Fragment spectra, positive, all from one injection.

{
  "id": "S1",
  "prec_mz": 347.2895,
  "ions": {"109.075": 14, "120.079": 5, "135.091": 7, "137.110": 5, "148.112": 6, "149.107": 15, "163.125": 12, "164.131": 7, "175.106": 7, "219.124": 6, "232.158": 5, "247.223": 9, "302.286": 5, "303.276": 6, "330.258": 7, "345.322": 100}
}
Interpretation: The ion is C21H40NaO2+. This ion alone may not settle the call. Some main peaks are unassigned, so the spectrum may be mixed. RT = 8.8 min

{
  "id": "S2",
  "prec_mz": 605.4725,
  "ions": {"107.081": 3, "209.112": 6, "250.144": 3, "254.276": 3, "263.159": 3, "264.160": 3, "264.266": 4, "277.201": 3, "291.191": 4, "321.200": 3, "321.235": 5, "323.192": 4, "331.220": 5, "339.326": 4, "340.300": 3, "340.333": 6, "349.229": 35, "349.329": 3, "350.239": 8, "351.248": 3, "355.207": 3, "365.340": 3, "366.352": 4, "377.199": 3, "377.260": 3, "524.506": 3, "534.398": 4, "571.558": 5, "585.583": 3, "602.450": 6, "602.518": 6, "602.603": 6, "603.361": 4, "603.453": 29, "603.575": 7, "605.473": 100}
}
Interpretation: Ion formula probably C37H65O6+. This scan alone may not settle the call. RT = 9.1 min

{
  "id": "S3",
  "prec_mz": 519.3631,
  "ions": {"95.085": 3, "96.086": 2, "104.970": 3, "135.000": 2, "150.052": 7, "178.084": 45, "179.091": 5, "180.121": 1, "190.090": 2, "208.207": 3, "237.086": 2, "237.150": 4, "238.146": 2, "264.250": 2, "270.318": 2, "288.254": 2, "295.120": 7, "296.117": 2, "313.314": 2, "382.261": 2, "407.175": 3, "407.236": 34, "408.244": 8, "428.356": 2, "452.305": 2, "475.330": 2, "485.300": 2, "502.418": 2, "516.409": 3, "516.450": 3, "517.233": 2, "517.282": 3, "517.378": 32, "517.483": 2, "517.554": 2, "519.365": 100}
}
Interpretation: Ion formula probably C29H52NaO6+. This scan alone may not settle the call. RT = 8.7 min

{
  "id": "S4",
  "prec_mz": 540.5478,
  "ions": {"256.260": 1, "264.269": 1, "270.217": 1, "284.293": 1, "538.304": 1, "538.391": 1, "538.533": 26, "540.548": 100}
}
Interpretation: Reads as inorganic or metal-containing ion. This scan alone may not settle the call. Estimated probability 0.74. RT = 9.1 min

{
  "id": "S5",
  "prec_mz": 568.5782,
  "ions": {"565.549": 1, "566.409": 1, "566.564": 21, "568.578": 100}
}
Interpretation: Reads as inorganic or metal-containing ion. This scan alone may not settle the call. Estimated probability 0.78. RT = 9.1 min

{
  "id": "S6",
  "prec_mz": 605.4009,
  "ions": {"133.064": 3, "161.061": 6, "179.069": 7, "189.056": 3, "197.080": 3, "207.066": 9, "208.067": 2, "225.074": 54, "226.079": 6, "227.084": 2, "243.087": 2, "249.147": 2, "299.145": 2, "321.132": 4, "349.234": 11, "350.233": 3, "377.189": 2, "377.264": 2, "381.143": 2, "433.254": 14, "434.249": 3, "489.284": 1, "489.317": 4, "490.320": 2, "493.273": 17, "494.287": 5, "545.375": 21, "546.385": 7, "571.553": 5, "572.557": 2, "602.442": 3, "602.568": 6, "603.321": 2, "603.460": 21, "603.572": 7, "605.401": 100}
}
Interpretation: Ion formula probably C33H58NaO8+. Estimated probability 0.63. RT = 8.6 min

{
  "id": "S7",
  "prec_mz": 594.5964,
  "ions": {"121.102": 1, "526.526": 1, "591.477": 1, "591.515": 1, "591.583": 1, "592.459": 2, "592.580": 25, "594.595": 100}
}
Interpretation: Candidate ion formulas, none certain: C42H76N+ (score 0.46, explains 45%). RT = 9.1 min

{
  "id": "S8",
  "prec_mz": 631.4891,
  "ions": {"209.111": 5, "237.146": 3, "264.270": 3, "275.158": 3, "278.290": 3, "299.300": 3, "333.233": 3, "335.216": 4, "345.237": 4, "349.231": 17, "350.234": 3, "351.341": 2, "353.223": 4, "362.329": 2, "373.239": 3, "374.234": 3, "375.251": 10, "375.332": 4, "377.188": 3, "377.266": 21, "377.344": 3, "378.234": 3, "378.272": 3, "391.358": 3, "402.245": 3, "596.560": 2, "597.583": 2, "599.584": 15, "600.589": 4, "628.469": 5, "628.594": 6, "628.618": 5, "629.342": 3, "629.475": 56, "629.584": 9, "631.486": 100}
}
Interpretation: The ion is C37H68NaO6+. This scan alone may not settle the call. RT = 9.0 min

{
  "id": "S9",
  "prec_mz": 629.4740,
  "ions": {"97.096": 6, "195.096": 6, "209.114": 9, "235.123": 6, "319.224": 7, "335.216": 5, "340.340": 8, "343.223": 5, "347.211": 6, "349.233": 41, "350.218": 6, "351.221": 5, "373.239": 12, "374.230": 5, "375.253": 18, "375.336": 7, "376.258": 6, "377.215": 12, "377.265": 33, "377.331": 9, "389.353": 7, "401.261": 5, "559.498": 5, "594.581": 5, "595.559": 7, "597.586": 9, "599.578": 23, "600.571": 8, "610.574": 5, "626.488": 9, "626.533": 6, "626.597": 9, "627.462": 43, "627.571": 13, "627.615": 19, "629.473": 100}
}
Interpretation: Ion formula probably C37H66NaO6+. This scan alone may not settle the call. RT = 9.0 min

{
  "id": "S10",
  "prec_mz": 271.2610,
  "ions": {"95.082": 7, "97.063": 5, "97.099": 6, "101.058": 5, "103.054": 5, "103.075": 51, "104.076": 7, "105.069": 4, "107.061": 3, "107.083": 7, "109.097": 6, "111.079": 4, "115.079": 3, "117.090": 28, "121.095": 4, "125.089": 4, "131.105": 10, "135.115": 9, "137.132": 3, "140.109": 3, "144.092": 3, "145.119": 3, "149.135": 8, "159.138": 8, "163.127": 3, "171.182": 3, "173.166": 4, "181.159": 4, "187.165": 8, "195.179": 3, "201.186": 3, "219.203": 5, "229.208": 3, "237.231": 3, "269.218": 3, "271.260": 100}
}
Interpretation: Likely Methyl hexadecanoate, CCCCCCCCCCCCCCCC(=O)OC or a close isomer (C17H34O2, [M+H]+). Estimated probability 0.77. RT = 8.3 min.
Chance of each structure for C17H34O2 [M+H]+: Methyl hexadecanoate, CCCCCCCCCCCCCCCC(=O)OC, p=0.28 | none of these, p=0.72

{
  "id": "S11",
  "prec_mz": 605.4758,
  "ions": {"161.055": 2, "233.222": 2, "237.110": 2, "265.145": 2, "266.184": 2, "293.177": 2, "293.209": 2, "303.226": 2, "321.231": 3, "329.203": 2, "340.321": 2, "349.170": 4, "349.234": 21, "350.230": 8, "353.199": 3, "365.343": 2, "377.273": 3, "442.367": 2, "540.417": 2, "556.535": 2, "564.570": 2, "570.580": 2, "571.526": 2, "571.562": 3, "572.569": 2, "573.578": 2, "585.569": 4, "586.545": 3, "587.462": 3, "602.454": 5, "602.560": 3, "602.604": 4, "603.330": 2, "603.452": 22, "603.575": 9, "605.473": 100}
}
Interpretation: Precursor loses H2O to 587.462. Ion formula probably C37H65O6+. RT = 9.0 min

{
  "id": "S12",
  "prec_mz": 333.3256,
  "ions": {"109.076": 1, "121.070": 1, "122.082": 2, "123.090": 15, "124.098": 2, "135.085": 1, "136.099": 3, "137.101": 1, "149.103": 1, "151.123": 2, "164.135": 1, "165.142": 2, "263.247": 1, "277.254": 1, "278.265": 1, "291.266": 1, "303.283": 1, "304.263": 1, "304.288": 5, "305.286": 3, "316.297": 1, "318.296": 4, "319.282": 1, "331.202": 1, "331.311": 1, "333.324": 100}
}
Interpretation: Ion C22H41N2+, likely [M+H]+ of C22H40N2; structure open. Estimated probability 0.70. RT = 8.9 min

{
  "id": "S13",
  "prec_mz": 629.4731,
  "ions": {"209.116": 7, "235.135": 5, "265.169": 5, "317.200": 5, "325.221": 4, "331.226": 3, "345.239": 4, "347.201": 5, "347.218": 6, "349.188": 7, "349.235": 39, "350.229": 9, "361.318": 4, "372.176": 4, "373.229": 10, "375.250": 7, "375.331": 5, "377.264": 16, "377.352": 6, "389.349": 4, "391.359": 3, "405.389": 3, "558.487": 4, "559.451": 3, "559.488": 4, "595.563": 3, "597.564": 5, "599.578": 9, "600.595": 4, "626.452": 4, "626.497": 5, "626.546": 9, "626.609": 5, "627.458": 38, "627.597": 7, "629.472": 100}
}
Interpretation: The ion is C37H66NaO6+. This scan alone may not settle the call. RT = 9.1 min

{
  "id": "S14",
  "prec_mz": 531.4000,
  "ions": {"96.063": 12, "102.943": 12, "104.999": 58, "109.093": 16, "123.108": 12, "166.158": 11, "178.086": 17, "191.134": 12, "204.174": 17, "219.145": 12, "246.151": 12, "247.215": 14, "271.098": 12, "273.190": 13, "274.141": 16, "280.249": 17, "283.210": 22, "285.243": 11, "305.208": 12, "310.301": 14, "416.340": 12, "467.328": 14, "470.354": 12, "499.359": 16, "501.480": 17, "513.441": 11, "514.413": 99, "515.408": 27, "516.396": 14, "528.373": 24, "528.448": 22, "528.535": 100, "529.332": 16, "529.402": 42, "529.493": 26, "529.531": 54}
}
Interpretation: Ion formula probably C30H59O5S+. This scan alone may not settle the call. RT = 8.9 min

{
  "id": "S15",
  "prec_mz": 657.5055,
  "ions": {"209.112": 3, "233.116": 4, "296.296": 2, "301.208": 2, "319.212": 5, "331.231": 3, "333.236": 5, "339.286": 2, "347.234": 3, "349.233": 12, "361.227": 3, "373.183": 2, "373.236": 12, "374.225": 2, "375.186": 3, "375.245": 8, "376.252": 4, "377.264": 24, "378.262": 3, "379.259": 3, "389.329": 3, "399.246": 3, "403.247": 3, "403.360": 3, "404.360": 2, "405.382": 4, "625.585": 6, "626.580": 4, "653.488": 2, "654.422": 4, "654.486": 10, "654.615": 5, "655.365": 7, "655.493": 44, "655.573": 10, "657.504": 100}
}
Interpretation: Ion formula probably C39H70NaO6+. This scan alone may not settle the call. RT = 9.0 min

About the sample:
Source given for the study: animalia
MS platform: maXis
Preparation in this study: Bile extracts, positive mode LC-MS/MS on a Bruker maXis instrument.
Method: positive mode LC-MS/MS, maXis
Material: intestine
Study: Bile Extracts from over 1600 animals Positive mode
Keywords: Bile Acids, Animals, Bile Salts
Repository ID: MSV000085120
